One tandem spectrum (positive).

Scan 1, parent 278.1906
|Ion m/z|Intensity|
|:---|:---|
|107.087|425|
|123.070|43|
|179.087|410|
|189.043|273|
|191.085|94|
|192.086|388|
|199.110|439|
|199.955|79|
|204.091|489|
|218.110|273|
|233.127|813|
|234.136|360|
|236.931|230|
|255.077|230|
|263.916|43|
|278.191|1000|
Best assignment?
Ion formula probably C20H24N+. Observed at 1.3 min.

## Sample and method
Source: Homo sapiens
Instrument: maXis
Run details: method: C18 reverse phase, ESI positive, maXis; clinical group: healthy; material: skin swab; extract: ethanol-water (1:1)
Title: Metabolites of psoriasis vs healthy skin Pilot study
